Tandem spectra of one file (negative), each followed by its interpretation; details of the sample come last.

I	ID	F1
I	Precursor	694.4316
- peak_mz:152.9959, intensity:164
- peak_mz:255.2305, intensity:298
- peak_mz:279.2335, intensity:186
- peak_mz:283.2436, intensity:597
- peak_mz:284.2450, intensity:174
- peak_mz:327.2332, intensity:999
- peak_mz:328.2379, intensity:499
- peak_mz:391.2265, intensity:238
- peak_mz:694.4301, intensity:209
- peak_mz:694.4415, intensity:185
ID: Tentative composition C34H65NO11P-. Class: Glycerophospholipids. Eluted at 9.3 min. CE 15.
Assigned peaks: 152.9959 C3H6O5P-; 279.2335 C18H31O2-; 283.2436 C21H31-; 327.2332 C22H31O2-; 391.2265 C19H36O6P-; 694.4301 precursor

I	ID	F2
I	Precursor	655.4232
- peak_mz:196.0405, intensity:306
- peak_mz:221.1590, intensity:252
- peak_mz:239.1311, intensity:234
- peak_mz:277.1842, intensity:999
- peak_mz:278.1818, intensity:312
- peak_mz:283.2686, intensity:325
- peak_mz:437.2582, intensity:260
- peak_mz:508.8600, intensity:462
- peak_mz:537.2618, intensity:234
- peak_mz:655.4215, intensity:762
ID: Tentative composition C39H59O8-. This scan alone may not settle the call. Some main peaks are unassigned, so the spectrum may be mixed. Eluted at 9.4 min. CE 15.

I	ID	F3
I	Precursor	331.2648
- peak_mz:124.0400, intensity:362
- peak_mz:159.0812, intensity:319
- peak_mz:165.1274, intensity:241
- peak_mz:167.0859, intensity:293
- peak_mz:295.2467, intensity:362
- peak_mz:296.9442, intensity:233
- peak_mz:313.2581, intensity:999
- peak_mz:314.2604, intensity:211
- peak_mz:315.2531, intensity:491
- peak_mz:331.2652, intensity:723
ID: Tentative composition C22H35O2-. Eluted at 9.7 min. CE 15.

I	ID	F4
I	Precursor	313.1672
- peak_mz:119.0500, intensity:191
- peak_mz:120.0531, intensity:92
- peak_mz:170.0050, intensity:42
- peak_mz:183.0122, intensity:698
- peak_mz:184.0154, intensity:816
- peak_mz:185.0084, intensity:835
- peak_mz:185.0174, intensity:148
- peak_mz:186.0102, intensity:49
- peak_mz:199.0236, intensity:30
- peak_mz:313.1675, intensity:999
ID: Composition C17H27O3S-; not identified further. The selected precursor is its M+2 isotope peak. Eluted at 9.8 min. CE 15.

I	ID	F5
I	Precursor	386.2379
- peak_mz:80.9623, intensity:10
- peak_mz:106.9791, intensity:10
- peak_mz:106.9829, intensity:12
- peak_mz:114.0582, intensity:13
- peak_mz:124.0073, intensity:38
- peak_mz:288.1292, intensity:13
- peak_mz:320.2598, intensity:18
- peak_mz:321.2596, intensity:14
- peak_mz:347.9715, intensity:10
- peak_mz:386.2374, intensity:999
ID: Likely the lipid FA 18:2 amide of taurine (C20H37NO4S, [M-H]-). Eluted at 10.7 min. CE 15.

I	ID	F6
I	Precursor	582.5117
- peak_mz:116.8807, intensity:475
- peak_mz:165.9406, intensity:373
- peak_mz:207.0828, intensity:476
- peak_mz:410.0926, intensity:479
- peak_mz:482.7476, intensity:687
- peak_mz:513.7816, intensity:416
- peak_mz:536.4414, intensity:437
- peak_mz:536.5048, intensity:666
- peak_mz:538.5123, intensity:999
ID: Tentative composition C35H68NO5-. Some main peaks are unassigned, so the spectrum may be mixed. Eluted at 12.2 min. CE 15.

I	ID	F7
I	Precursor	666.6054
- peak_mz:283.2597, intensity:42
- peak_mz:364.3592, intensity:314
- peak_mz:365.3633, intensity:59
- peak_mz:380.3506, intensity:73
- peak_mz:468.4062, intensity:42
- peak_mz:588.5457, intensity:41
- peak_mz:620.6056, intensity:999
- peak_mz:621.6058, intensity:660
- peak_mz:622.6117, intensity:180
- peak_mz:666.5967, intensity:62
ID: Composition C41H80NO5-; not identified further. This scan alone may not settle the call. Eluted at 12.6 min. CE 15.

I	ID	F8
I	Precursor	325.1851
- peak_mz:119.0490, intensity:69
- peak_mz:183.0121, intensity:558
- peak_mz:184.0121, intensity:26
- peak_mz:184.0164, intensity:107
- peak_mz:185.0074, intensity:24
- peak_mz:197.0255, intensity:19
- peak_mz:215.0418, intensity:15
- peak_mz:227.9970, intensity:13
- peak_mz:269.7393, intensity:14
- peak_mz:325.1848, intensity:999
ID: C18H29O3S-; most likely C18H30O3S as [M-H]-. No structure assigned. Class: Benzene and substituted derivatives. This scan alone may not settle the call. Eluted at 12.8 min. CE 15.
Possible structures for C18H30O3S [M-H]- (probability): 4-dodecan-6-ylbenzenesulfonic acid, CCCCCCC(CCCCC)c1ccc(S(=O)(=O)O)cc1 (0.21); 4-dodecan-3-ylbenzenesulfonic acid, CCCCCCCCCC(CC)c1ccc(S(=O)(=O)O)cc1 (0.12); 4-dodecan-5-ylbenzenesulfonic acid, CCCCCCCC(CCCC)c1ccc(S(=O)(=O)O)cc1 (0.10); Dodecylbenzenesulfonic acid, CCCCCCCCCCCCc1ccc(S(=O)(=O)O)cc1 (0.04); 4-dodecan-4-ylbenzenesulfonic acid, CCCCCCCCC(CCC)c1ccc(S(=O)(=O)O)cc1 (0.03); other (0.50)
Assigned peaks: 183.0121 C8H7O3S-; 325.1848 precursor

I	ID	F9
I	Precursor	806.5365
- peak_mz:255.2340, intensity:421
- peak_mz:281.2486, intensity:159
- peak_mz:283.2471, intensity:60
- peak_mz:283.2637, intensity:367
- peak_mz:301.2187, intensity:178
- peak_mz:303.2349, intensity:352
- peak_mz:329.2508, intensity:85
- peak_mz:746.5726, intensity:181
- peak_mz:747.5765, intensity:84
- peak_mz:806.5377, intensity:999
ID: Tentative composition C45H77NO9P-. Class: Glycerophospholipids. Eluted at 13.3 min. CE 15.
Possible structures for C45H78NO9P [M-H]- (probability): CCCC=CCC=CCC=CCC=CCC=CCCC(=O)OC(COC(=O)CCCCCCCCCCCCCCCCC)COP(=O)(O)OCC(N)C(C)=O (0.20); CCCCCC=CCC=CCC=CCCCCC(=O)NCCOP(=O)(O)OCC(COC(=O)CCC)OC(=O)CCCCCCCC=CC=CCCCCCC (0.05); CCCCCC=CCC=CCC=CCCCCC(=O)NCCOP(=O)(O)OCC(COC(=O)CCCCCCCC=CC=CCCCCCC)OC(=O)CCC (0.03); other (0.72)
Assigned peaks: 255.2340 C16H31O2-; 281.2486 C18H33O2-; 283.2637 C18H35O2-; 301.2187 C20H29O2-; 806.5377 precursor

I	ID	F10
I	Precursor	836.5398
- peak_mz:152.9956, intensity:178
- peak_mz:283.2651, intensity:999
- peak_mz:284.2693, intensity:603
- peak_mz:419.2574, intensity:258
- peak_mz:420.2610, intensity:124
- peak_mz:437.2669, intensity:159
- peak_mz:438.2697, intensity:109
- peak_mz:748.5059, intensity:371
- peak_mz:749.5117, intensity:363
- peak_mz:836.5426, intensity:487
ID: Tentative composition C46H77NO10P-. The selected precursor is its M+2 isotope peak. Eluted at 13.6 min. CE 15.

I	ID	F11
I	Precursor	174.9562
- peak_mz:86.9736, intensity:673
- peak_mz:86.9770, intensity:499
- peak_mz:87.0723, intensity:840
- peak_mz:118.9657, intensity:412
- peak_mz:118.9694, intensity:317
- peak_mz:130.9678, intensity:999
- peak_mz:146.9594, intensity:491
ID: Likely inorganic or metal-containing ion. This scan alone may not settle the call. Eluted at 13.7 min. CE 15.

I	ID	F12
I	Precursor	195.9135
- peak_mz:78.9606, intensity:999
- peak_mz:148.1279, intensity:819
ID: Likely inorganic or metal-containing ion. This scan alone may not settle the call. Eluted at 14.4 min. CE 15.

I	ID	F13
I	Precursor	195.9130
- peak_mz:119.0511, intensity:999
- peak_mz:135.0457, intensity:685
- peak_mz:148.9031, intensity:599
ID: Likely inorganic or metal-containing ion. This scan alone may not settle the call. Eluted at 14.5 min. CE 15.

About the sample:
Instrument: Waters SYNAPT G2-S
